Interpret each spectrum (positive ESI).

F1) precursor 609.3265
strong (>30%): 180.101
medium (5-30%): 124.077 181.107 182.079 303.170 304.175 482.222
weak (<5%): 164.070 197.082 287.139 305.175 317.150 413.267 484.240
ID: C33H45N4O7+; most likely C33H44N4O7 as [M+H]+. No structure assigned. Likely class: Tetrapyrroles and derivatives. (p = 0.85). Observed at 4.8 min.
Peak formulas, by exact mass: 180.101 C10H14NO2+; 303.170 C17H23N2O3+
Possible structures for C33H44N4O7 [M+H]+ (probability): 0.30 CCC1=C(C)C(Cc2[nH]c(Cc3[nH]c(CC4NC(=O)C(C)=C4CCO)c(C)c3CCC(=O)O)c(CCC(=O)O)c2C)NC1=O; 0.04 CC=C1C(=O)NC(Cc2[nH]c(Cc3[nH]c(=CC4NC(=O)C(C)C4CC)c(=CO)c3CCC(=O)O)c(CCC(=O)O)c2C)C1C; 0.04 CCC1C(=O)NC(Cc2[nH]c(Cc3[nH]c(C=C4NC(=O)C(C)C4CC)c(C)c3CCC(=O)O)c(CCC(=O)O)c2C)C1=CO; 0.62 not listed

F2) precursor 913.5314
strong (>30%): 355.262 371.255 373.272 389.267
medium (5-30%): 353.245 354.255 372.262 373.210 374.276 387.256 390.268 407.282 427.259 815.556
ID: Precursor loses H3PO4 to 815.556. Observed at 4.8 min.

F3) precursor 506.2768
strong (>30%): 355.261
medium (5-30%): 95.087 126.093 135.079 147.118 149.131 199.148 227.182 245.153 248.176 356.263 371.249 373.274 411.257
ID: C24H44NO8S+; most likely C24H40O8S as [M+NH4]+. No structure assigned. Observed at 4.7 min.

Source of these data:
Source: Mus musculus
Instrument: maXis
Preparation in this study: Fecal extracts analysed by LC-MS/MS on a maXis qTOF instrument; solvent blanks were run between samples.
Run details: time: before antibiotics; method: maXis qTOF, LC-MS/MS; material: feces; treatment: antibiotics (ampicillin, vancomycin, neomycin, metronidazole) and bile acid gavage
Title: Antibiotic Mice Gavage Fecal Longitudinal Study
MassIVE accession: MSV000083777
